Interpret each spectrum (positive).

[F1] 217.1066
{"peak_list": [[217.106, 100, "C10H17O5+ (precursor)"], [155.070, 97], [173.081, 74, "C8H13O4+"], [194.943, 67], [111.044, 55, "C6H7O2+"], [129.055, 23, "C6H9O3+"], [83.050, 17, "C5H7O+"], [101.060, 13, "C5H9O2+"], [156.074, 10], [199.097, 9, "C10H15O4+"], [174.084, 9], [89.060, 9, "C4H9O2+"], [195.943, 8], [212.954, 7], [127.077, 6], [112.048, 6], [193.948, 5], [87.045, 5], [176.935, 4], [85.066, 4], [83.087, 3], [89.024, 3], [190.955, 2]]}
What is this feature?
[M+H]+ of C10H16O5; best candidate, uncertain: Lactone G (AA-DEG), O=C1CCCCC(=O)OCCOCCO1. A better scan would help confirm this. Retention time: 0.2 min.
Ranked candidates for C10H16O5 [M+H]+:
53% Lactone G (AA-DEG), O=C1CCCCC(=O)OCCOCCO1
47% something else

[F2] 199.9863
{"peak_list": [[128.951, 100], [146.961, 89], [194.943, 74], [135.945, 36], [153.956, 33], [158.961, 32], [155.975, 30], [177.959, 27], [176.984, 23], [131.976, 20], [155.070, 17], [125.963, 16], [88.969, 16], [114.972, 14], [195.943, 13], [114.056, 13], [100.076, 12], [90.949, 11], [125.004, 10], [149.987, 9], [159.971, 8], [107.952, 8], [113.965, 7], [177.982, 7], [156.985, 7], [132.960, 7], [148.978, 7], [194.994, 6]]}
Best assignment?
Likely inorganic or metal-containing ion. Retention time: 0.2 min.

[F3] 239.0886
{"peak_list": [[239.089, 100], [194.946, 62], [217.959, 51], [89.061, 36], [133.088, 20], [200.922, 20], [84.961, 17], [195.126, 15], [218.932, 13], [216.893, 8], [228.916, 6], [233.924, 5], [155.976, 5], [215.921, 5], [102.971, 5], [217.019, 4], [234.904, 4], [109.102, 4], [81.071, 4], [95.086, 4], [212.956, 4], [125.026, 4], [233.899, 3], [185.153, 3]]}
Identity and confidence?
Best ion formula, uncertain: C10H16NaO5+. This ion alone may not settle the call. Some main peaks are unassigned, so the spectrum may be mixed. Retention time: 0.2 min.

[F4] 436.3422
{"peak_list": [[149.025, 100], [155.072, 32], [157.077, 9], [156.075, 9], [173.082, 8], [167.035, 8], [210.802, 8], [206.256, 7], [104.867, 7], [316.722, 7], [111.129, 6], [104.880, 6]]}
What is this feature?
Best ion formula, uncertain: C26H46NO4+. A better scan would help confirm this. Retention time: 0.2 min.

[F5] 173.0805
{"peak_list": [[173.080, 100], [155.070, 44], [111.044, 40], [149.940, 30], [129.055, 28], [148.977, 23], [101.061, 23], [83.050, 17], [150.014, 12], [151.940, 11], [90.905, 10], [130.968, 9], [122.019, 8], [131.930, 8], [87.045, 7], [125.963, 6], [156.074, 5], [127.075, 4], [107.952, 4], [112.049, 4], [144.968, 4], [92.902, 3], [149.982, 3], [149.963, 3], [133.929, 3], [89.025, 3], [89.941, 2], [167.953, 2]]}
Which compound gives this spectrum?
The ion is C8H13O4+. Retention time: 0.2 min.

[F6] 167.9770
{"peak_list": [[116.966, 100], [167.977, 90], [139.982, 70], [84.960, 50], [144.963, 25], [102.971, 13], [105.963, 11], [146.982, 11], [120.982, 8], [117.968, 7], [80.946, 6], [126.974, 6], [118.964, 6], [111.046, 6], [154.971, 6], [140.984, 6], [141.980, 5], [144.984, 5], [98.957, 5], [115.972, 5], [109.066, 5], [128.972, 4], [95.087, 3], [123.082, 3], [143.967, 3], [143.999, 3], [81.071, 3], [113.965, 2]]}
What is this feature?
Likely inorganic or metal-containing ion. Retention time: 0.2 min.

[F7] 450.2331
{"peak_list": [[155.070, 100], [433.207, 82, "C20H33O10+"], [434.210, 23], [173.081, 21, "C8H13O4+"], [217.110, 17, "C13H15NO2+•"], [111.044, 13, "C6H7O2+"], [389.180, 10, "C18H29O9+"], [156.073, 8], [433.152, 3], [435.215, 3], [83.050, 2], [261.136, 2], [174.086, 2]]}
What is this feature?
[M+NH4]+ of C20H32O10, probably 1,4,7,14,17,20-hexaoxacyclohexacosane-8,13,21,26-tetrone, O=C1CCCCC(=O)OCCOCCOC(=O)CCCCC(=O)OCCOCCO1. Class: Carboxylic acids and derivatives. Retention time: 0.3 min.
Ranked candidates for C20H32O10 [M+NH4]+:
74% 1,4,7,14,17,20-hexaoxacyclohexacosane-8,13,21,26-tetrone, O=C1CCCCC(=O)OCCOCCOC(=O)CCCCC(=O)OCCOCCO1
26% something else

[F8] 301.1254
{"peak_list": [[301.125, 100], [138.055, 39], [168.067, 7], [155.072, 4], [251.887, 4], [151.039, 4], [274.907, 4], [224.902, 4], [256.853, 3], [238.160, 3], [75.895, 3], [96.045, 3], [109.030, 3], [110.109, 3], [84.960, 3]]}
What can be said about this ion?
Best ion formula, uncertain: C12H22NaO7+. A better scan would help confirm this. Retention time: 0.3 min.

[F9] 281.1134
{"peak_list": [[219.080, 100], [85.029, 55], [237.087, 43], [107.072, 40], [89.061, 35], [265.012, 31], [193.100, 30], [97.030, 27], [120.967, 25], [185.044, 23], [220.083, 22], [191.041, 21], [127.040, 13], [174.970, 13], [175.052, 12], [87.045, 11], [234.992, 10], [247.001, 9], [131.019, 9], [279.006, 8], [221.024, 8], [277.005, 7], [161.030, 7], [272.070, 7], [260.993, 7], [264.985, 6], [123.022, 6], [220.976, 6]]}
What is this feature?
Best ion formula, uncertain: C13H17N2O5+. A better scan would help confirm this. Retention time: 0.3 min.

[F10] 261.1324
{"peak_list": [[98.985, 100], [109.029, 38, "C6H5O2+"], [127.039, 29, "C6H7O3+"], [155.070, 29], [85.029, 24, "C4H5O2+"], [261.132, 19, "C12H21O6+ (precursor)"], [81.034, 17, "C5H5O+"], [173.081, 10, "C8H13O4+"], [97.029, 10, "C5H5O2+"], [114.092, 9], [111.044, 7, "C6H7O2+"], [88.040, 7], [145.049, 7, "C6H9O4+"], [99.046, 6], [110.033, 5], [158.120, 5], [243.030, 5], [163.062, 4], [156.076, 4], [225.019, 4], [104.108, 3], [116.995, 3], [83.051, 2], [173.023, 2]]}
What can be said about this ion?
Best ion formula, uncertain: C12H21O6+. A better scan would help confirm this. Retention time: 0.3 min.
Ranked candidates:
10% O=C(CCCCC(=O)OCCOCCO)OCCO as [M+H-H2O]+
5% 1,4,7,10-tetraoxacyclohexadecane-11,16-dione, O=C1CCCCC(=O)OCCOCCOCCO1 as [M+H]+
85% something else

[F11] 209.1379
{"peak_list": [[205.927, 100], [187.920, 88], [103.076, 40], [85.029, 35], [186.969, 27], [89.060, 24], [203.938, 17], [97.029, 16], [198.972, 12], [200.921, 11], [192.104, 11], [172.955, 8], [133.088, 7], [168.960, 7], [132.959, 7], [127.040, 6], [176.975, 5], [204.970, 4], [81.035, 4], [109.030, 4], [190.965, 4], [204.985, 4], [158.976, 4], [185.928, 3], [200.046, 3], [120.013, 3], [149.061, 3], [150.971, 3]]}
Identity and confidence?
The ion is C9H21O5+. Some main peaks are unassigned, so the spectrum may be mixed. Retention time: 0.3 min.

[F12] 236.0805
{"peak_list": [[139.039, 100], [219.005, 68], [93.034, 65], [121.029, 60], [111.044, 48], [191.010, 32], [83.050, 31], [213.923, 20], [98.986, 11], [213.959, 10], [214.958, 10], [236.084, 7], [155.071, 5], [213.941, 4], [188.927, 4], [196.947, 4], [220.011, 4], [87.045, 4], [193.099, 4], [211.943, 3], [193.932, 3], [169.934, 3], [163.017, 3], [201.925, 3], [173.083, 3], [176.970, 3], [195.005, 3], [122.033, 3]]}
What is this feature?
Small ions: 93.034 C6H5O+, 83.050 C5H7O+. No confident formula. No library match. Retention time: 0.3 min.

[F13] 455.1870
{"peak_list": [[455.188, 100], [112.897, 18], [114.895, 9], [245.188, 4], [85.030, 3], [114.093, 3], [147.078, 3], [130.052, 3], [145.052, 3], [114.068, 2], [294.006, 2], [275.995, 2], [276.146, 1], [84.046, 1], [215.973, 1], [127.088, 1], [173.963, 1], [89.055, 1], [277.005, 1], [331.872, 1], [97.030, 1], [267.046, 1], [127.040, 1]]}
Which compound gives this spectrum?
Best ion formula, uncertain: C20H32NaO10+. This ion alone may not settle the call. Retention time: 0.3 min.

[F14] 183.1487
{"peak_list": [[114.092, 100, "C6H12NO+"], [86.097, 61, "C5H12N+"], [125.000, 45], [183.149, 44, "C10H19N2O+ (precursor)"], [96.081, 29, "C6H10N+"], [136.076, 12], [112.076, 9, "C6H10NO+"], [137.079, 7], [140.107, 7, "C8H14NO+"], [98.097, 6, "C6H12N+"], [100.076, 6, "C5H10NO+"], [84.081, 5, "C5H10N+"], [115.095, 4], [123.044, 4], [166.058, 4], [126.091, 4], [165.054, 3], [119.049, 3], [98.984, 2], [100.112, 2], [87.100, 2], [113.964, 2], [124.048, 2], [94.065, 2], [97.084, 2], [120.053, 2]]}
Best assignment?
Ion C10H19N2O+, likely [M+H]+ of C10H18N2O; structure open. A better scan would help confirm this. Retention time: 0.3 min.

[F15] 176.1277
{"peak_list": [[176.128, 100, "C8H18NO3+ (precursor)"], [132.102, 10, "C6H14NO2+"], [116.071, 9, "C5H10NO2+"], [114.092, 8, "C6H12NO+"], [172.952, 8], [100.076, 5, "C5H10NO+"], [130.098, 3], [158.092, 3], [102.092, 3, "C5H12NO+"], [159.076, 2], [131.019, 2], [113.071, 2], [84.045, 2, "C4H6NO+"], [154.942, 2], [149.012, 1], [95.013, 1], [130.086, 1, "C6H12NO2+"], [117.074, 1], [130.032, 1], [115.095, 1], [112.087, 1], [88.076, 1, "C4H10NO+"], [96.045, 1, "C5H6NO+"], [84.081, 1, "C5H10N+"], [115.087, 1], [133.105, 1], [154.035, 1], [149.029, 1]]}
What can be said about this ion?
Ion C8H18NO3+, likely [M+H]+ of C8H17NO3; structure open. Retention time: 0.4 min.

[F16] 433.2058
{"peak_list": [[155.070, 100], [433.206, 33, "C20H33O10+ (precursor)"], [173.081, 22, "C8H13O4+"], [217.107, 15, "C10H17O5+"], [111.044, 14, "C6H7O2+"], [156.073, 11], [389.180, 8, "C18H29O9+"], [83.050, 7, "C5H7O+"], [127.076, 5, "C7H11O2+"], [114.092, 5], [129.055, 5, "C6H9O3+"], [217.154, 4], [137.046, 3], [101.060, 2], [261.133, 2], [174.084, 2], [390.183, 2]]}
What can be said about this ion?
[M+H]+ of C20H32O10; best candidate, uncertain: 1,4,7,14,17,20-hexaoxacyclohexacosane-8,13,21,26-tetrone, O=C1CCCCC(=O)OCCOCCOC(=O)CCCCC(=O)OCCOCCO1. Class: Carboxylic acids and derivatives. Retention time: 0.4 min.
Ranked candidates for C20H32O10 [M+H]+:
66% 1,4,7,14,17,20-hexaoxacyclohexacosane-8,13,21,26-tetrone, O=C1CCCCC(=O)OCCOCCOC(=O)CCCCC(=O)OCCOCCO1
34% something else

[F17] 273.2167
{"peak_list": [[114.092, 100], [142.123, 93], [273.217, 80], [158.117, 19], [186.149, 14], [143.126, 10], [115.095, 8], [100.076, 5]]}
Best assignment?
Candidate ion formulas, none certain: C14H29N2O3+, score 0.79. If right, neutral C14H28N2O3, [M+H]+. Assuming C14H29N2O3+: assigned ions: 186.149 C10H20NO2+, 158.117 C8H16NO2+, 142.123 C8H16NO+, 114.092 C6H12NO+, 100.076 C5H10NO+. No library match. Retention time: 0.4 min.

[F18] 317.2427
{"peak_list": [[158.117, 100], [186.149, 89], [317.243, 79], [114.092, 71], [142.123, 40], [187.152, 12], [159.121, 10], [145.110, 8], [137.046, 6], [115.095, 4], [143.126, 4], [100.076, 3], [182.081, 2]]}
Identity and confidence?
Candidate ion formulas, none certain: C16H33N2O4+, score 0.39. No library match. Retention time: 0.4 min.

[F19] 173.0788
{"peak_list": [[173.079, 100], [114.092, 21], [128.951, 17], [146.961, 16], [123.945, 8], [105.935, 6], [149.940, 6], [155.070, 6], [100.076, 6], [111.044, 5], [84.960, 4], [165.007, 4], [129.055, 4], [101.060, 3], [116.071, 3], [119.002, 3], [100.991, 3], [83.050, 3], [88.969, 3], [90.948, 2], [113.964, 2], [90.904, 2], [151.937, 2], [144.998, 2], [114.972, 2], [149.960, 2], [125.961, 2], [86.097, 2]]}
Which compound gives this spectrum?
Small ions: 116.071 C5H10NO2+. No confident formula. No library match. Retention time: 0.5 min.

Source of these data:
Sample origin: Homo sapiens
Instrument: Q Exactive
Study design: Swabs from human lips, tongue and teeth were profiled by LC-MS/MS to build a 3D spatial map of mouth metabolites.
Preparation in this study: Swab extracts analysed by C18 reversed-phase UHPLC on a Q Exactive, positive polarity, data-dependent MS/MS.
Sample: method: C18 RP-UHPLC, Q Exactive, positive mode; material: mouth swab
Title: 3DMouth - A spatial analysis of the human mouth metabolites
Tags: Human, Swab, Mouth, Teeth
MassIVE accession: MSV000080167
